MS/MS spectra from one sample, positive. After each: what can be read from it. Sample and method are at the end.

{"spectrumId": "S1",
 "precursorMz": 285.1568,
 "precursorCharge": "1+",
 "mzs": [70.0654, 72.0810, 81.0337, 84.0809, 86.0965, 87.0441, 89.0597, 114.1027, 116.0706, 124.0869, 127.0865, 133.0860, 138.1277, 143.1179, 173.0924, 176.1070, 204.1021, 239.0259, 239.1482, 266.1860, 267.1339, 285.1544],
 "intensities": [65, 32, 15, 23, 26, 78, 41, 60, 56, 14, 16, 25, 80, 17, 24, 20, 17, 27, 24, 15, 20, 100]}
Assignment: Low-mass fragments fit 138.1277 C9H16N+, 133.0860 C6H13O3+, 124.0869 C6H10N3+, 116.0706 C5H10NO2+, 89.0597 C4H9O2+, 87.0441 C4H7O2+, 86.0965 C5H12N+, 84.0809 C5H10N+, 81.0337 C5H5O+, 72.0810 C4H10N+, 70.0654 C4H8N+. Often a marker: 133.0860 (polyethylene glycol unit), 89.0597 (polyethylene glycol unit), 86.0965 (leucine or isoleucine immonium); isomers are possible. Tentative formulas, best first: C12H21N4O4+, score 0.22. Eluted at 1.0 min.

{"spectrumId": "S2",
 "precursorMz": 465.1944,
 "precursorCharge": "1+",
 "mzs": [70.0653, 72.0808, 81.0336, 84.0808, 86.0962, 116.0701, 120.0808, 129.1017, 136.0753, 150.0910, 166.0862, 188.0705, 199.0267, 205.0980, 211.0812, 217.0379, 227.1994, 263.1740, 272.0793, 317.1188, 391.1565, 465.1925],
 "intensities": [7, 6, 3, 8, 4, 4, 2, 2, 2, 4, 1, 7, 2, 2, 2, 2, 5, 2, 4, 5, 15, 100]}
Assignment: Low-mass fragments fit 120.0808 C8H10N+, 116.0701 C5H10NO2+, 86.0962 C5H12N+, 84.0808 C5H10N+, 81.0336 C5H5O+, 72.0808 C4H10N+, 70.0653 C4H8N+. Often a marker: 86.0962 (leucine or isoleucine immonium), 84.0808 (lysine or pipecolate immonium), 70.0653 (proline immonium); isomers are possible. Eluted at 1.0 min.

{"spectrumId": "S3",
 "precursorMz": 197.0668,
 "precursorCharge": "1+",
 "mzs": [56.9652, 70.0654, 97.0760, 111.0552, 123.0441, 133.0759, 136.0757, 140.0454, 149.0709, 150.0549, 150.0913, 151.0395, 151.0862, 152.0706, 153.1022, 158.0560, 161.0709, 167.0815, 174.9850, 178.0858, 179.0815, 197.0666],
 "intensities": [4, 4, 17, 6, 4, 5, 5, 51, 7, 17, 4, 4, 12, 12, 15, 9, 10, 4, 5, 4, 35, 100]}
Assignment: C7H9N4O3+; most likely C7H8N4O3 as [M+H]+. No structure assigned. Eluted at 0.8 min.

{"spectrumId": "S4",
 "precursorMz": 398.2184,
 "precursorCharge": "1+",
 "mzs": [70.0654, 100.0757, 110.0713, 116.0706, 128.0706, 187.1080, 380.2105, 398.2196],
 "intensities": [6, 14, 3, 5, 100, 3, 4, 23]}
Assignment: Best ion formula, uncertain: C21H28N5O3+. (p = 0.64). Eluted at 1.1 min.
Ranked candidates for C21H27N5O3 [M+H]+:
0.05 O=C1COCCN1CCN1CCC(Cn2cnc(-c3ccncc3)cc2=O)CC1
0.04 O=C1COCCN1CCN1CCC(Cn2nc(-c3ccncc3)ccc2=O)CC1
0.04 O=C1COCCN1CCN1CCC(Cn2cnc(-c3cccnc3)cc2=O)CC1
0.87 none of these
Peak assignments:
m/z 398.2196 C21H28N5O3+ precursor
m/z 128.0706 C6H10NO2+
m/z 116.0706 C5H10NO2+
m/z 100.0757 C5H10NO+
m/z 70.0654 C4H8N+

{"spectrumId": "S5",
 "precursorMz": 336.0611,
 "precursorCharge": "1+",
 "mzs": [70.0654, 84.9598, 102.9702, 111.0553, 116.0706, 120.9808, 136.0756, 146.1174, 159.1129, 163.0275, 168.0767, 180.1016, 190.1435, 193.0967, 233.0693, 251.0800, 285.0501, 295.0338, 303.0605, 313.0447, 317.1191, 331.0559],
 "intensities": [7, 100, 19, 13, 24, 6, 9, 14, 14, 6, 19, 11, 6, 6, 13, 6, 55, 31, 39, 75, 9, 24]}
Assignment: Low-mass fragments fit 116.0706 C5H10NO2+, 111.0553 C5H7N2O+, 70.0654 C4H8N+. Eluted at 1.0 min.

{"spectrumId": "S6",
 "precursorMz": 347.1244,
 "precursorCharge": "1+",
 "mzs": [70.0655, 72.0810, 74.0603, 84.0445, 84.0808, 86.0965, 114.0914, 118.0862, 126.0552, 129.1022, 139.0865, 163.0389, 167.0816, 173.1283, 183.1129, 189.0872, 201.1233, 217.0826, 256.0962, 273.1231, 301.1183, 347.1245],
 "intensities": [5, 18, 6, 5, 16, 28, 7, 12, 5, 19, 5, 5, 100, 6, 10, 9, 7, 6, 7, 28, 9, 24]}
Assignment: C17H19N2O6+; most likely C17H18N2O6 as [M+H]+. No structure assigned. (p = 0.81). Eluted at 0.9 min.
Peak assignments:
m/z 347.1245 C17H19N2O6+ precursor
m/z 301.1183 C16H17N2O4+ (CH2O2 lost)
m/z 273.1231 C15H17N2O3+ (C2H2O3 lost)
m/z 256.0962 C15H14NO3+ (C2H5NO3 lost)
m/z 217.0826 C8H13N2O5+
m/z 189.0872 C7H13N2O4+
m/z 183.1129 C9H15N2O2+
m/z 167.0816 C8H11N2O2+
m/z 163.0389 C9H7O3+
m/z 139.0865 C7H11N2O+
m/z 129.1022 C6H13N2O+
m/z 126.0552 C6H8NO2+
m/z 118.0862 C5H12NO2+
m/z 114.0914 C6H12NO+
m/z 86.0965 C5H12N+
m/z 84.0808 C5H10N+
m/z 84.0445 C4H6NO+
m/z 74.0603 C3H8NO+
m/z 72.0810 C4H10N+
m/z 70.0655 C4H8N+

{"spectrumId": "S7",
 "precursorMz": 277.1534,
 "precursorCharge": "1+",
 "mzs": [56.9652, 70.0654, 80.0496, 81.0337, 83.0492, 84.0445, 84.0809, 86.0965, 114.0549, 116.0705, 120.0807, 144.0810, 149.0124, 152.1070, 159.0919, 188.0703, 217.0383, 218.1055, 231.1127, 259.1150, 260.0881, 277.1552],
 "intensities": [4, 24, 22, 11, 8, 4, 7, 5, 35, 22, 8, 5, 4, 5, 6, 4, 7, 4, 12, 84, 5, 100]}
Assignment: Best ion formula, uncertain: C15H21N2O3+. This scan alone may not settle the call. (p = 0.71). Eluted at 1.0 min.
Peak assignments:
m/z 277.1552 C15H21N2O3+ precursor
m/z 231.1127 C13H15N2O2+ (C2H6O lost)
m/z 188.0703 C11H10NO2+ (C4H11NO lost)
m/z 159.0919 C10H11N2+
m/z 152.1070 C9H14NO+
m/z 144.0810 C10H10N+
m/z 120.0807 C8H10N+
m/z 116.0705 C5H10NO2+
m/z 114.0549 C5H8NO2+
m/z 86.0965 C5H12N+
m/z 84.0809 C5H10N+
m/z 84.0445 C4H6NO+
m/z 83.0492 C5H7O+
m/z 81.0337 C5H5O+
m/z 80.0496 C5H6N+
m/z 70.0654 C4H8N+

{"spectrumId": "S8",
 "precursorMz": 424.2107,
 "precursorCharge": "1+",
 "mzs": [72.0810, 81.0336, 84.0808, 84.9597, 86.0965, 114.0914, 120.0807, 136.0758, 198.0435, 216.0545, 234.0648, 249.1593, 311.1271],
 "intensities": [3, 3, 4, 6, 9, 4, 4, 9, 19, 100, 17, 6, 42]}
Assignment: Low-mass fragments fit 136.0758 C8H10NO+, 86.0965 C5H12N+. Eluted at 1.0 min.

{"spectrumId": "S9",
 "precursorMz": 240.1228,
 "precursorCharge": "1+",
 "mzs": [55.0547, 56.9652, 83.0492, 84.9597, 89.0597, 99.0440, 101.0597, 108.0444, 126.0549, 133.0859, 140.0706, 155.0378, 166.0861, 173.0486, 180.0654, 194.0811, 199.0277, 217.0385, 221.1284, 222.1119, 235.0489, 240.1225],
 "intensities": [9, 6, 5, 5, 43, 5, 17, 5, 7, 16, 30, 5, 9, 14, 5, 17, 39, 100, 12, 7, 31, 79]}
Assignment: Best ion formula, uncertain: C12H18NO4+. Eluted at 1.1 min.

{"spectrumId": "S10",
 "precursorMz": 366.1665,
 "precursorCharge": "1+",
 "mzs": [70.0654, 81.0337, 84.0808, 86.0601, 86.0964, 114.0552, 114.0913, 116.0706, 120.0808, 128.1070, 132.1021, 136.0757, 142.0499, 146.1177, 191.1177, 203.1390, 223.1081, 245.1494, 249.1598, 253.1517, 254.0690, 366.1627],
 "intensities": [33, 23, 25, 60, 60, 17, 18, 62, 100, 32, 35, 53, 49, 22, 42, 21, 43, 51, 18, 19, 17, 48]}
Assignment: [M+H]+ of C17H23N3O6; a weak lead is Ala-Phe-Glu, CC(N)C(=O)NC(Cc1ccccc1)C(=O)NC(CCC(=O)O)C(=O)O or something close to it. (p = 0.50). Eluted at 1.0 min.
Peak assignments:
m/z 366.1627 C17H24N3O6+ precursor
m/z 254.0690 C14H10N2O3+•
m/z 249.1598 C14H21N2O2+
m/z 245.1494 C11H21N2O4+
m/z 223.1081 C11H15N2O3+
m/z 203.1390 C9H19N2O3+
m/z 191.1177 C11H15N2O+
m/z 146.1177 C7H16NO2+
m/z 142.0499 C6H8NO3+
m/z 136.0757 C8H10NO+
m/z 132.1021 C6H14NO2+
m/z 128.1070 C7H14NO+
m/z 120.0808 C8H10N+
m/z 116.0706 C5H10NO2+
m/z 114.0913 C6H12NO+
m/z 114.0552 C5H8NO2+
m/z 86.0964 C5H12N+
m/z 86.0601 C4H8NO+
m/z 84.0808 C5H10N+
m/z 81.0337 C5H5O+
m/z 70.0654 C4H8N+

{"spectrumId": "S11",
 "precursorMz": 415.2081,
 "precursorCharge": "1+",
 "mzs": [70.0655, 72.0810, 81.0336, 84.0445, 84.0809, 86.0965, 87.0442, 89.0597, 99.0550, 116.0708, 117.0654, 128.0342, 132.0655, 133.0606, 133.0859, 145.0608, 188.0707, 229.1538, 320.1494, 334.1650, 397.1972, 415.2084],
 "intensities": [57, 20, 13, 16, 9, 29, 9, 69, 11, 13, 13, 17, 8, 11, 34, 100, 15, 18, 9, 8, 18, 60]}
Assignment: Best ion formula, uncertain: C19H31N2O8+. The call may need more than this one scan. (p = 0.51). Eluted at 1.0 min.
Peak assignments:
m/z 415.2084 C19H31N2O8+ precursor
m/z 397.1972 C19H29N2O7+ (H2O lost)
m/z 334.1650 C18H24NO5+ (CH7NO3 lost)
m/z 320.1494 C17H22NO5+ (C2H9NO3 lost)
m/z 229.1538 C11H21N2O3+
m/z 188.0707 C11H10NO2+
m/z 145.0608 C5H9N2O3+
m/z 133.0859 C6H13O3+
m/z 133.0606 C4H9N2O3+
m/z 132.0655 C5H10NO3+
m/z 128.0342 C5H6NO3+
m/z 117.0654 C4H9N2O2+
m/z 116.0708 C5H10NO2+
m/z 99.0550 C4H7N2O+
m/z 89.0597 C4H9O2+
m/z 87.0442 C4H7O2+
m/z 86.0965 C5H12N+
m/z 84.0809 C5H10N+
m/z 84.0445 C4H6NO+
m/z 81.0336 C5H5O+
m/z 72.0810 C4H10N+
m/z 70.0655 C4H8N+

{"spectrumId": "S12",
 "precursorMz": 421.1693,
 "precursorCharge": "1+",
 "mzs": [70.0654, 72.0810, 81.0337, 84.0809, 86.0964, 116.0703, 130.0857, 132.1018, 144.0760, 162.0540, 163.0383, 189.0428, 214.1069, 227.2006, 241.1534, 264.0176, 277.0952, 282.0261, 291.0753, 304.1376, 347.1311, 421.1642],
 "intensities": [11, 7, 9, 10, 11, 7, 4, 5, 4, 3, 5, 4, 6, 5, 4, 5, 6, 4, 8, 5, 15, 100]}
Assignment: Low-mass fragments fit 144.0760 C5H10N3O2+, 116.0703 C5H10NO2+, 86.0964 C5H12N+, 84.0809 C5H10N+, 81.0337 C5H5O+, 72.0810 C4H10N+, 70.0654 C4H8N+. Often a marker: 86.0964 (leucine or isoleucine immonium), 84.0809 (lysine or pipecolate immonium), 70.0654 (proline immonium); isomers are possible. Eluted at 0.7 min.

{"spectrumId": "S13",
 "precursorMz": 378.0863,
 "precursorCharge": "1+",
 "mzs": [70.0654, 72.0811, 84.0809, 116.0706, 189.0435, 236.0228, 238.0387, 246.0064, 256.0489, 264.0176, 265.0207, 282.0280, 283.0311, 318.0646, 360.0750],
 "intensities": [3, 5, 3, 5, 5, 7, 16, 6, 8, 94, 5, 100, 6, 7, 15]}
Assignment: Losses from the precursor: H2O to 360.0750. Tentative formulas, best first: C14H20NO9S+, score 0.10. Eluted at 0.7 min.

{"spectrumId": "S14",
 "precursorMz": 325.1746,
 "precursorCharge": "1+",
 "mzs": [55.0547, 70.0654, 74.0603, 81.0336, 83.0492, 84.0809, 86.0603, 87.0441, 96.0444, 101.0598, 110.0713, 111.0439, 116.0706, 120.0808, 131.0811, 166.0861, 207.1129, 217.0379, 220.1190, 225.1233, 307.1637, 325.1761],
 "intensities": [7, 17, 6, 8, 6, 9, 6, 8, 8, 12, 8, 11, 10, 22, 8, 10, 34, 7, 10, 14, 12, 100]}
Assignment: Best ion formula, uncertain: C16H25N2O5+. The call may need more than this one scan. (p = 0.53). Eluted at 1.1 min.
Peak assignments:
m/z 325.1761 C16H25N2O5+ precursor
m/z 307.1637 C16H23N2O4+ (H2O lost)
m/z 225.1233 C11H17N2O3+
m/z 220.1190 C9H18NO5+
m/z 207.1129 C11H15N2O2+
m/z 166.0861 C9H12NO2+
m/z 131.0811 C5H11N2O2+
m/z 120.0808 C8H10N+
m/z 116.0706 C5H10NO2+
m/z 111.0439 C6H7O2+
m/z 101.0598 C5H9O2+
m/z 96.0444 C5H6NO+
m/z 87.0441 C4H7O2+
m/z 86.0603 C4H8NO+
m/z 84.0809 C5H10N+
m/z 83.0492 C5H7O+
m/z 81.0336 C5H5O+
m/z 74.0603 C3H8NO+
m/z 70.0654 C4H8N+
m/z 55.0547 C4H7+

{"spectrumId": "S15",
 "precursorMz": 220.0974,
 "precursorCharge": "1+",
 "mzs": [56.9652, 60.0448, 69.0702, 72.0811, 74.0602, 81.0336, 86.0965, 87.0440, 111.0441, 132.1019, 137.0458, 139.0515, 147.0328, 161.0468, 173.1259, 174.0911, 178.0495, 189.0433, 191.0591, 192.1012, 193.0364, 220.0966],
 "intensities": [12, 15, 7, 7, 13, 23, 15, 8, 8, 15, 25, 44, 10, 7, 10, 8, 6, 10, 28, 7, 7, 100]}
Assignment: Best ion formula, uncertain: C12H14NO3+. This scan alone may not settle the call. Eluted at 0.7 min.

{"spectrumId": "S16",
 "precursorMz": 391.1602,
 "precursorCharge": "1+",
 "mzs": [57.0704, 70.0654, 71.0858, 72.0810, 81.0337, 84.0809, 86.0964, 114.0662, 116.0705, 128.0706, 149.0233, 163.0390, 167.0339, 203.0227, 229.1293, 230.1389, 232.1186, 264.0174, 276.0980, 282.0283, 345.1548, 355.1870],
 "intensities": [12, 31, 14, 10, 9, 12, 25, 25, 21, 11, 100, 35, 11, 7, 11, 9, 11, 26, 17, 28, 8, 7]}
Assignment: Low-mass fragments fit 116.0705 C5H10NO2+, 86.0964 C5H12N+, 84.0809 C5H10N+, 81.0337 C5H5O+, 72.0810 C4H10N+, 71.0858 C5H11+, 70.0654 C4H8N+, 57.0704 C4H9+. Often a marker: 86.0964 (leucine or isoleucine immonium), 70.0654 (proline immonium); isomers are possible. Tentative formulas, best first: C18H23N4O6+, score 0.42. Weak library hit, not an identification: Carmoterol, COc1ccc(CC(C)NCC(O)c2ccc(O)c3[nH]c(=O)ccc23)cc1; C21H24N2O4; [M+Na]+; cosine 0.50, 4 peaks. Eluted at 0.7 min.

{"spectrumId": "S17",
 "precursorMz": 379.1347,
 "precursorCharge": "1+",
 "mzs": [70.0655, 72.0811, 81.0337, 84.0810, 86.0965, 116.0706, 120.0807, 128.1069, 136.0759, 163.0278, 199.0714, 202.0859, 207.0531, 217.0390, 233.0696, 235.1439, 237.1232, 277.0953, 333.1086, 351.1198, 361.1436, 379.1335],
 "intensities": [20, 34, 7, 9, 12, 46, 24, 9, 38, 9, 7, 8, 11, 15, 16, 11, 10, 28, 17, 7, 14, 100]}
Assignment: Losses from the precursor: C6H12O6 to 199.0714. Low-mass fragments fit 136.0759 C8H10NO+, 120.0807 C8H10N+, 116.0706 C5H10NO2+, 86.0965 C5H12N+, 84.0810 C5H10N+, 81.0337 C5H5O+, 72.0811 C4H10N+, 70.0655 C4H8N+. Often a marker: 136.0759 (tyrosine immonium), 120.0807 (phenylalanine immonium), 86.0965 (leucine or isoleucine immonium); isomers are possible. Eluted at 1.1 min.

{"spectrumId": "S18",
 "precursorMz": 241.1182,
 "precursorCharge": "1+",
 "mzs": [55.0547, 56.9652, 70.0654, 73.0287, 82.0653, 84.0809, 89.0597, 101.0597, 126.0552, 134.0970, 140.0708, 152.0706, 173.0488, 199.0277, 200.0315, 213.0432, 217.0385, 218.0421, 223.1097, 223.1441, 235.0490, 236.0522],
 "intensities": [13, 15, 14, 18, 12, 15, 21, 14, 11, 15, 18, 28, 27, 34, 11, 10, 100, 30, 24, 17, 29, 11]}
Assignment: Best ion formula, uncertain: C11H17N2O4+. This ion alone may not settle the call. Eluted at 1.1 min.

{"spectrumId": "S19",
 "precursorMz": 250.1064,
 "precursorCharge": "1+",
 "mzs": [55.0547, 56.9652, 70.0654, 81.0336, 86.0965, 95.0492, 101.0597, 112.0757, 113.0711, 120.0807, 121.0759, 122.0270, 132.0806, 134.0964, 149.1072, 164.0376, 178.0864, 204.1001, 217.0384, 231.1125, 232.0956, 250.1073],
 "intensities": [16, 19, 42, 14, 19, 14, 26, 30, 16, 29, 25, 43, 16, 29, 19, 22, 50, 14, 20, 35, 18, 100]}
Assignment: Best ion formula, uncertain: C13H16NO4+. (p = 0.59). Eluted at 1.1 min.
Peak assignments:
m/z 250.1073 C13H16NO4+ precursor
m/z 232.0956 C13H14NO3+ (H2O lost)
m/z 178.0864 C10H12NO2+ (C3H4O2 lost)
m/z 134.0964 C9H12N+
m/z 132.0806 C9H10N+
m/z 120.0807 C8H10N+
m/z 112.0757 C6H10NO+
m/z 101.0597 C5H9O2+
m/z 95.0492 C6H7O+
m/z 86.0965 C5H12N+
m/z 81.0336 C5H5O+
m/z 70.0654 C4H8N+
m/z 55.0547 C4H7+

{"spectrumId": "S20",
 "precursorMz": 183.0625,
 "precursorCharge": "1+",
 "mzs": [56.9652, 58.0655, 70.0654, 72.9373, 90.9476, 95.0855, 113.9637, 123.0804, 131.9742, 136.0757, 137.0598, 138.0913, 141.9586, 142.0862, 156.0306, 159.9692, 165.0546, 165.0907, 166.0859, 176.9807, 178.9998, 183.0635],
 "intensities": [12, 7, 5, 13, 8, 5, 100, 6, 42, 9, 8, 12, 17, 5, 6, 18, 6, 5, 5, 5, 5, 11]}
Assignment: Unassigned. Eluted at 1.0 min.

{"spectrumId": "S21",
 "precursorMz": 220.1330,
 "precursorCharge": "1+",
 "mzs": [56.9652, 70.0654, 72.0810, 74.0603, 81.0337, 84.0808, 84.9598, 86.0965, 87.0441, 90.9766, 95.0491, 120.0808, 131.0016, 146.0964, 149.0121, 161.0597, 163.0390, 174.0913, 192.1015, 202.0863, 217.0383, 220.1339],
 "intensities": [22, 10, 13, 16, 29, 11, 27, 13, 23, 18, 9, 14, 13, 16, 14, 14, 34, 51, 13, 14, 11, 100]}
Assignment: Best ion formula, uncertain: C13H18NO2+. (p = 0.84). Eluted at 1.2 min.
Peak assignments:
m/z 220.1339 C13H18NO2+ precursor
m/z 192.1015 C11H14NO2+ (C2H4 lost)
m/z 174.0913 C11H12NO+ (C2H6O lost)
m/z 161.0597 C10H9O2+ (C3H9N lost)
m/z 146.0964 C10H12N+ (C3H6O2 lost)
m/z 120.0808 C8H10N+
m/z 95.0491 C6H7O+
m/z 87.0441 C4H7O2+
m/z 86.0965 C5H12N+
m/z 84.0808 C5H10N+
m/z 81.0337 C5H5O+
m/z 74.0603 C3H8NO+
m/z 72.0810 C4H10N+
m/z 70.0654 C4H8N+

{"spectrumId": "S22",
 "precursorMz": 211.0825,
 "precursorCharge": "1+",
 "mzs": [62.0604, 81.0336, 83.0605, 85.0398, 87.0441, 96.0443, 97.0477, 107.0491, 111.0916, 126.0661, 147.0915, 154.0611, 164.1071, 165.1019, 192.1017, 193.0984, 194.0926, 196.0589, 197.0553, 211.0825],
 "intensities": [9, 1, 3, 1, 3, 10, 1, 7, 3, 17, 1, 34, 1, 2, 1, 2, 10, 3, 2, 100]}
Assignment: [M+H]+ of C8H10N4O3; best candidate, uncertain: 1,3,7-trimethyluric acid, Cn1c(=O)c2c(nc(O)n2C)n(C)c1=O. (p = 0.58). Eluted at 1.0 min.
Ranked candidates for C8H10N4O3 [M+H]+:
0.58 1,3,7-trimethyluric acid, Cn1c(=O)c2c(nc(O)n2C)n(C)c1=O
0.19 1,7,9-trimethyl-3H-purine-2,6,8-trione, Cn1c(=O)[nH]c2c(c1=O)n(C)c(=O)n2C
0.13 1,3,9-trimethyluric acid, Cn1c(=O)c2[nH]c(=O)n(C)c2n(C)c1=O
0.10 none of these
Peak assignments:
m/z 211.0825 C8H11N4O3+ precursor
m/z 196.0589 C7H8N4O3+•
m/z 154.0611 C6H8N3O2+ (C2H3NO lost)
m/z 126.0661 C5H8N3O+ (C3H3NO2 lost)
m/z 111.0916 C6H11N2+ (C2N2O3 lost)
m/z 96.0443 C5H6NO+
m/z 87.0441 C4H7O2+
m/z 83.0605 C4H7N2+
m/z 81.0336 C5H5O+
m/z 62.0604 C2H8NO+

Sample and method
Organism: Homo sapiens
Mass spectrometer: Q Exactive
Study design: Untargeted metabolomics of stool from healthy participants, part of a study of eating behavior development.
Sample: method: C18 RP-UHPLC, Q Exactive, positive mode; extract: ethanol-water (9:1); material: stool; clinical group: healthy
Project: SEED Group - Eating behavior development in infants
